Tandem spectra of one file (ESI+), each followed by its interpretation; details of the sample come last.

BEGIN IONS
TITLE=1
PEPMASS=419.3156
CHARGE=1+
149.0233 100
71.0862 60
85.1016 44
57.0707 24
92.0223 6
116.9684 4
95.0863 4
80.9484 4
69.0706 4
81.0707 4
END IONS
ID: Likely formula C26H42O4 ([M+H]+, ion C26H43O4+). Estimated probability 0.97. It comes off at 562 s.
Peaks: 57.0707 = C4H9+ | 71.0862 = C5H11+ | 85.1016 = C6H13+ | 95.0863 = C7H11+ | 149.0233 = C8H5O3+
Possible structures for C26H42O4 [M+H]+ (probability): 0.30 Diisononyl phthalate, CC(C)CCCCCCOC(=O)c1ccccc1C(=O)OCCCCCCC(C)C | 0.05 Bis(3,5,5-trimethylhexyl) phthalate, CC(CCOC(=O)c1ccccc1C(=O)OCCC(C)CC(C)(C)C)CC(C)(C)C | 0.03 bis(2,4-dimethylheptyl) benzene-1,2-dicarboxylate, CCCC(C)CC(C)COC(=O)c1ccccc1C(=O)OCC(C)CC(C)CCC | 0.62 none of these

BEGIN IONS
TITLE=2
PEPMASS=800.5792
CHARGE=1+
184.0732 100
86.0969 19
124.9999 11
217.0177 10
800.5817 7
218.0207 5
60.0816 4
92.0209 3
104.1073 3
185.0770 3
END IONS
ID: Ion formula probably C44H83NO9P+. Estimated probability 0.88. It comes off at 562 s.
Peaks: 60.0816 = C3H10N+ | 86.0969 = C5H12N+ | 124.9999 = C2H6O4P+ | 184.0732 = C5H15NO4P+ | 800.5817 = C44H83NO9P+ (precursor)

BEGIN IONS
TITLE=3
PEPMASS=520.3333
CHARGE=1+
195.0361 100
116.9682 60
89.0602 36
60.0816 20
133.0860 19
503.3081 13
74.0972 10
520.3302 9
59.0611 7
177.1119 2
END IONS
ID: The ion is C22H50NO12+. It comes off at 565 s.

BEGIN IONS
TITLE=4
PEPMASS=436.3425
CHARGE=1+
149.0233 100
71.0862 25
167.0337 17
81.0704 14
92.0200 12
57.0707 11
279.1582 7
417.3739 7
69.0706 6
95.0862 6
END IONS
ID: Likely formula C26H42O4 ([M+NH4]+, ion C26H46NO4+). Likely class: Benzene and substituted derivatives. Estimated probability 0.88. It comes off at 570 s.
Peaks: 57.0707 = C4H9+ | 69.0706 = C5H9+ | 71.0862 = C5H11+ | 81.0704 = C6H9+ | 95.0862 = C7H11+ | 149.0233 = C8H5O3+ | 167.0337 = C8H7O4+
Possible structures for C26H42O4 [M+NH4]+ (probability): 0.11 Dinonyl phthalate, CCCCCCCCCOC(=O)c1ccccc1C(=O)OCCCCCCCCC | 0.05 Octyl decyl phthalate, CCCCCCCCCCOC(=O)c1ccccc1C(=O)OCCCCCCCC | 0.04 1-O-heptyl 2-O-undecyl benzene-1,2-dicarboxylate, CCCCCCCCCCCOC(=O)c1ccccc1C(=O)OCCCCCCC | 0.03 bis(2-ethylheptyl) benzene-1,2-dicarboxylate, CCCCCC(CC)COC(=O)c1ccccc1C(=O)OCC(CC)CCCCC | 0.77 none of these

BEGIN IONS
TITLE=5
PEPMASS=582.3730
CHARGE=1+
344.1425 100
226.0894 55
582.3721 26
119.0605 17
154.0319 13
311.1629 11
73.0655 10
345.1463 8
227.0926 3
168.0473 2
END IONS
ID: Low-mass fragments fit 119.0605 C7H7N2+, 73.0655 C4H9O+. It comes off at 577 s.

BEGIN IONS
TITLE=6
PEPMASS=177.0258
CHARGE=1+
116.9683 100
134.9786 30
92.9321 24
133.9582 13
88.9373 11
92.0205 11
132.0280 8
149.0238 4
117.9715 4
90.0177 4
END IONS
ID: Reads as inorganic or metal-containing ion. Estimated probability 0.80. It comes off at 586 s.

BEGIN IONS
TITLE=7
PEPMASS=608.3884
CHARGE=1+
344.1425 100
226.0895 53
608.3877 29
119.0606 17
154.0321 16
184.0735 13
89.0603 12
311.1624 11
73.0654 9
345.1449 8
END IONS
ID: Low-mass fragments fit 119.0606 C7H7N2+, 89.0603 C4H9O2+, 73.0654 C4H9O+. It comes off at 588 s.

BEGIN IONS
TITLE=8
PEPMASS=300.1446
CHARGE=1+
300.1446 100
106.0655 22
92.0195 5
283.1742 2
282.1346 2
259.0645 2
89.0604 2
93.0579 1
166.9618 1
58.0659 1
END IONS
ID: Losses from the precursor: H2O to 282.1346. Ranked ion formulas (unconfirmed): C14H22NO6+ 0.87. If right, neutral C14H21NO6, [M+H]+. Under C14H22NO6+: peaks explained: 282.1346 C14H20NO5+, 106.0655 C7H8N+, 89.0604 C4H9O2+, 58.0659 C3H8N+. It comes off at 591 s.

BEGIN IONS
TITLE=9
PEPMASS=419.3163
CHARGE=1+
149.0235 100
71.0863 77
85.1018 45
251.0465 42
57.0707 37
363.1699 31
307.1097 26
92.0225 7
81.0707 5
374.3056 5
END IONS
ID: Likely formula C26H42O4 ([M+H]+, ion C26H43O4+). Estimated probability 0.94. It comes off at 596 s.
Peaks: 57.0707 = C4H9+ | 71.0863 = C5H11+ | 81.0707 = C6H9+ | 85.1018 = C6H13+ | 149.0235 = C8H5O3+
Possible structures for C26H42O4 [M+H]+ (probability): 0.30 Diisononyl phthalate, CC(C)CCCCCCOC(=O)c1ccccc1C(=O)OCCCCCCC(C)C | 0.05 Bis(3,5,5-trimethylhexyl) phthalate, CC(CCOC(=O)c1ccccc1C(=O)OCCC(C)CC(C)(C)C)CC(C)(C)C | 0.03 bis(2,4-dimethylheptyl) benzene-1,2-dicarboxylate, CCCC(C)CC(C)COC(=O)c1ccccc1C(=O)OCC(C)CC(C)CCC | 0.62 none of these

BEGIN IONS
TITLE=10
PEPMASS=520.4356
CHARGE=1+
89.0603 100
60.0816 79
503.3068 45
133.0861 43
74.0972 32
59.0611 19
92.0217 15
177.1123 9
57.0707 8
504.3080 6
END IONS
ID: Low-mass fragments fit 133.0861 C6H13O3+, 89.0603 C4H9O2+, 74.0972 C4H12N+, 59.0611 C2H7N2+. It comes off at 596 s.

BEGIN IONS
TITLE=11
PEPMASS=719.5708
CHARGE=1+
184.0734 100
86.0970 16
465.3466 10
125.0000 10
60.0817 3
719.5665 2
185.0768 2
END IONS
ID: Likely formula C39H79N2O7P ([M+H]+, ion C39H80N2O7P+). Estimated probability 0.86. It comes off at 597 s.
Peaks: 86.0970 = C5H12N+ | 125.0000 = C2H6O4P+ | 184.0734 = C5H15NO4P+ | 465.3466 = C23H50N2O5P+ | 719.5665 = C39H80N2O7P+ (precursor)

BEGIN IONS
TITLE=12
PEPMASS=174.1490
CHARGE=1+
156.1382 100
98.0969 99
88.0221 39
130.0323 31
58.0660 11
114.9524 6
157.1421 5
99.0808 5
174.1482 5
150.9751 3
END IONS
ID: The ion is C9H20NO2+. Estimated probability 1.00. It comes off at 598 s.
Peaks: 58.0660 = C3H8N+ | 98.0969 = C6H12N+ | 99.0808 = C6H11O+ | 156.1382 = C9H18NO+ | 174.1482 = C9H20NO2+ (precursor)
Possible structures for C9H21NO3 [M+H-H2O]+ (probability): 0.30 Triisopropanolamine, CC(O)CN(CC(C)O)CC(C)O | 0.70 none of these

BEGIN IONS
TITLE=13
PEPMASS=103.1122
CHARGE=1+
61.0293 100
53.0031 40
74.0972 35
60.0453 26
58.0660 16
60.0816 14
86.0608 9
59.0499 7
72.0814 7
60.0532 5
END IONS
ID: Low-mass fragments fit 74.0972 C4H12N+, 72.0814 C4H10N+. It comes off at 602 s.

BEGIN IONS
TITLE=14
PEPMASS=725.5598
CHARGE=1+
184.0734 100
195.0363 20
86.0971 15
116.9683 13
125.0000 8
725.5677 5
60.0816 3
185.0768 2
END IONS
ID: Likely the lipid SM 36:4;O2 (C41H77N2O6P, [M+H]+). Estimated probability 0.88. It comes off at 602 s.
Peaks: 86.0971 = C5H12N+ | 125.0000 = C2H6O4P+ | 184.0734 = C5H15NO4P+ | 725.5677 = C41H78N2O6P+ (precursor)

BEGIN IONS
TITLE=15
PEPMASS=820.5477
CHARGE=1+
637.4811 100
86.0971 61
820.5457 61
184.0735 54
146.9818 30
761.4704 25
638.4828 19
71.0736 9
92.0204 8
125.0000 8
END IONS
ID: Likely formula C44H80NO9P ([M+Na]+, ion C44H80NNaO9P+). Estimated probability 0.76. It comes off at 603 s.
Peaks: 86.0971 = C5H12N+ | 146.9818 = C2H5NaO4P+ | 820.5457 = C44H80NNaO9P+ (precursor)

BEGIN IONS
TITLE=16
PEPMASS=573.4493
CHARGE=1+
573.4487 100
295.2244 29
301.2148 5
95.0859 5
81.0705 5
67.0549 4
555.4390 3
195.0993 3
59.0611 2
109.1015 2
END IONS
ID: Ion formula probably C34H62NaO5+. It comes off at 606 s.

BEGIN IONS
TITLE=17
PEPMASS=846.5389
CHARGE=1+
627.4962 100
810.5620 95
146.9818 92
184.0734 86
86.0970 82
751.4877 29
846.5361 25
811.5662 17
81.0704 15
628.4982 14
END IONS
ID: Low-mass fragments fit 86.0970 C5H12N+, 81.0704 C6H9+. It comes off at 608 s.

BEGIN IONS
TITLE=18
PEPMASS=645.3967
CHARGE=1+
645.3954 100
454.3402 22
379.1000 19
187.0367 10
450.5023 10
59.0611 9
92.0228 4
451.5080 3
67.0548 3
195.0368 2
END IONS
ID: Low-mass fragments fit 67.0548 C5H7+, 59.0611 C2H7N2+. It comes off at 608 s.

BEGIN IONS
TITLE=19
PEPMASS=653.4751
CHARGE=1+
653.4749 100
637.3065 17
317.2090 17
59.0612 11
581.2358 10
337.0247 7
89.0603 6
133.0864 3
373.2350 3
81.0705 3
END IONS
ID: The ion is C39H66NaO6+. Another ion of the same compound would help confirm this. It comes off at 609 s.

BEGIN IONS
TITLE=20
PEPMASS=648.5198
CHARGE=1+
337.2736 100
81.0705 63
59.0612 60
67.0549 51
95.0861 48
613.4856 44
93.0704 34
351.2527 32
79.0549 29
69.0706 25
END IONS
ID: The ion is C39H70NO6+. Estimated probability 0.96. It comes off at 610 s.
Peaks: 67.0549 = C5H7+ | 69.0706 = C5H9+ | 79.0549 = C6H7+ | 81.0705 = C6H9+ | 93.0704 = C7H9+ | 95.0861 = C7H11+ | 613.4856 = C39H65O5+

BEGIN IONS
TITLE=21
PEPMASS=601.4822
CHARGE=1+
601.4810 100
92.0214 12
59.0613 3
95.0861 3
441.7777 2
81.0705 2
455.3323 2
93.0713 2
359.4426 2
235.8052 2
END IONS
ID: Low-mass fragments fit 95.0861 C7H11+, 81.0705 C6H9+. It comes off at 611 s.

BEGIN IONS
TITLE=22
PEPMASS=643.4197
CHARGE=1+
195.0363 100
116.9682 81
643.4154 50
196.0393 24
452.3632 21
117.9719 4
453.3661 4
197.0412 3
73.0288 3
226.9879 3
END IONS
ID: Ion formula probably C36H60NaO8+. Another ion of the same compound would help confirm this. Much of the strong signal is not assigned to this ion. It comes off at 621 s.

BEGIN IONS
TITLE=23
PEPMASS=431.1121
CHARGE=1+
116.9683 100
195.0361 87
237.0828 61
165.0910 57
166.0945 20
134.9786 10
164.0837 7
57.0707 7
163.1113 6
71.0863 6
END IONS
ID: Low-mass fragments fit 71.0863 C5H11+, 57.0707 C4H9+. It comes off at 628 s.

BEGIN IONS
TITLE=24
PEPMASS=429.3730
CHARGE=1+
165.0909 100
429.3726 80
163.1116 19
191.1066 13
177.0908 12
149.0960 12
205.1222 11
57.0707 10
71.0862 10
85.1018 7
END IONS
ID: Likely formula C29H48O2 ([M+H]+, ion C29H49O2+). Likely class: Prenol lipids. Estimated probability 0.71. It comes off at 630 s.
Peaks: 57.0707 = C4H9+ | 71.0862 = C5H11+ | 85.1018 = C6H13+ | 149.0960 = C10H13O+ | 163.1116 = C11H15O+ | 165.0909 = C10H13O2+ | 177.0908 = C11H13O2+ | 191.1066 = C12H15O2+ | 205.1222 = C13H17O2+ | 429.3726 = C29H49O2+ (precursor)
Possible structures for C29H48O2 [M+H]+ (probability): 0.30 C=C(C)CCCC(C)CCCC(C)CCCC1(C)CCc2c(C)c(O)c(C)c(C)c2O1 | 0.03 C=C(C)C(CCC(C)CCCC(C)C)CCC1(C)CCc2c(C)c(O)c(C)c(C)c2O1 | 0.67 none of these

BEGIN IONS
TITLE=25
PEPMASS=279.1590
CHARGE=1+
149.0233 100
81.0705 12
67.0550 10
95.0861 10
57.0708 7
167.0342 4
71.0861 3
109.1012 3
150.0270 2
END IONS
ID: Tentatively Dibutyl phthalate, CCCCOC(=O)c1ccccc1C(=O)OCCCC or a related isomer (C16H22O4, [M+H]+). Estimated probability 0.66. It comes off at 631 s.
Peaks: 57.0708 = C4H9+ | 67.0550 = C5H7+ | 81.0705 = C6H9+ | 95.0861 = C7H11+ | 149.0233 = C8H5O3+ | 167.0342 = C8H7O4+
Possible structures for C16H22O4 [M+H]+ (probability): 0.66 Dibutyl phthalate, CCCCOC(=O)c1ccccc1C(=O)OCCCC | 0.08 Diisobutyl phthalate, CC(C)COC(=O)c1ccccc1C(=O)OCC(C)C | 0.26 none of these

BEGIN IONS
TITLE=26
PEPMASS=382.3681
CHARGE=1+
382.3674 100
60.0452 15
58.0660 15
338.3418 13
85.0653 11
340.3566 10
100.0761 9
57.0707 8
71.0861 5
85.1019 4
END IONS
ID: Ion formula probably C24H48NO2+. Estimated probability 0.84. It comes off at 631 s.
Peaks: 57.0707 = C4H9+ | 58.0660 = C3H8N+ | 60.0452 = C2H6NO+ | 71.0861 = C5H11+ | 85.0653 = C5H9O+ | 85.1019 = C6H13+ | 100.0761 = C5H10NO+ | 382.3674 = C24H48NO2+ (precursor)

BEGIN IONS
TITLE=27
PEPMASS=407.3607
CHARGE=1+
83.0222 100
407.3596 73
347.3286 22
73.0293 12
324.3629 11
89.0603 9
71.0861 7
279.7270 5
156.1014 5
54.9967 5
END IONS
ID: Low-mass fragments fit 89.0603 C4H9O2+, 73.0293 C3H5O2+, 71.0861 C5H11+. It comes off at 633 s.

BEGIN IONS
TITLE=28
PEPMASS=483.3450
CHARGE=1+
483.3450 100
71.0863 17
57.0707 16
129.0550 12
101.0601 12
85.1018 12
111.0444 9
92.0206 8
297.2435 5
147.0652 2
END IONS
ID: Likely formula C29H48O4 ([M+Na]+, ion C29H48NaO4+). Another ion of the same compound would help confirm this. Estimated probability 0.87. It comes off at 634 s.
Peaks: 57.0707 = C4H9+ | 71.0863 = C5H11+ | 85.1018 = C6H13+ | 101.0601 = C5H9O2+ | 111.0444 = C6H7O2+ | 129.0550 = C6H9O3+ | 147.0652 = C6H11O4+ | 297.2435 = C18H33O3+ | 483.3450 = C29H48NaO4+ (precursor)

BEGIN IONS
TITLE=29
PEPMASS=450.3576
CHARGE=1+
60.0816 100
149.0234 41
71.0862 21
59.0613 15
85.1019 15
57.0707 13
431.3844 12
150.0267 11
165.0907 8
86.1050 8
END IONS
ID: Ion formula probably C27H48NO4+. Another ion of the same compound would help confirm this. Estimated probability 0.81. It comes off at 635 s.
Peaks: 57.0707 = C4H9+ | 71.0862 = C5H11+ | 85.1019 = C6H13+ | 149.0234 = C8H5O3+ | 165.0907 = C10H13O2+

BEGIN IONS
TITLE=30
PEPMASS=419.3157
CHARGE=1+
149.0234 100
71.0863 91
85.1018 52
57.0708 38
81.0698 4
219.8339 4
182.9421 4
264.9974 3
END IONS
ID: Likely formula C26H42O4 ([M+H]+, ion C26H43O4+). Likely class: Benzene and substituted derivatives. Estimated probability 0.98. It comes off at 636 s.
Peaks: 57.0708 = C4H9+ | 71.0863 = C5H11+ | 85.1018 = C6H13+ | 149.0234 = C8H5O3+
Possible structures for C26H42O4 [M+H]+ (probability): 0.30 Diisononyl phthalate, CC(C)CCCCCCOC(=O)c1ccccc1C(=O)OCCCCCCC(C)C | 0.05 Bis(3,5,5-trimethylhexyl) phthalate, CC(CCOC(=O)c1ccccc1C(=O)OCCC(C)CC(C)(C)C)CC(C)(C)C | 0.03 bis(2,4-dimethylheptyl) benzene-1,2-dicarboxylate, CCCC(C)CC(C)COC(=O)c1ccccc1C(=O)OCC(C)CC(C)CCC | 0.62 none of these

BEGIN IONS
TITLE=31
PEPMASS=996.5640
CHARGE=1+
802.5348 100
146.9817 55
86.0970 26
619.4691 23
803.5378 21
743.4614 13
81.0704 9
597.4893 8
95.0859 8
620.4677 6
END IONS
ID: Low-mass fragments fit 95.0859 C7H11+, 86.0970 C5H12N+, 81.0704 C6H9+. It comes off at 640 s.

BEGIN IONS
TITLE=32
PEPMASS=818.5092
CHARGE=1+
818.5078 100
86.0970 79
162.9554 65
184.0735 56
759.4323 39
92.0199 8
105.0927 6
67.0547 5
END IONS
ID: Low-mass fragments fit 86.0970 C5H12N+, 67.0547 C5H7+. It comes off at 641 s.

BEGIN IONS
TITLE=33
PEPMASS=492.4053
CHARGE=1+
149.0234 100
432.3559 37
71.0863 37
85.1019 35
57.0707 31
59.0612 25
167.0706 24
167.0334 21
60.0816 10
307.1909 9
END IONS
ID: Tentatively Diundecyl phthalate, CCCCCCCCCCCOC(=O)c1ccccc1C(=O)OCCCCCCCCCCC or a related isomer (C30H50O4, [M+NH4]+). Estimated probability 0.56. It comes off at 642 s.
Peaks: 57.0707 = C4H9+ | 71.0863 = C5H11+ | 85.1019 = C6H13+ | 149.0234 = C8H5O3+ | 167.0706 = C9H11O3+ | 307.1909 = C18H27O4+

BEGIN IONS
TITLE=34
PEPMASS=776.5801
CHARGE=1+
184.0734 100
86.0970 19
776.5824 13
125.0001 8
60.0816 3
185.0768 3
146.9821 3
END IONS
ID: Likely formula C42H82NO9P ([M+H]+, ion C42H83NO9P+). Estimated probability 0.85. It comes off at 645 s.
Peaks: 86.0970 = C5H12N+ | 125.0001 = C2H6O4P+ | 184.0734 = C5H15NO4P+ | 776.5824 = C42H83NO9P+ (precursor)

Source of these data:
Organism: Homo sapiens
MS platform: Q-Exactive MS
Study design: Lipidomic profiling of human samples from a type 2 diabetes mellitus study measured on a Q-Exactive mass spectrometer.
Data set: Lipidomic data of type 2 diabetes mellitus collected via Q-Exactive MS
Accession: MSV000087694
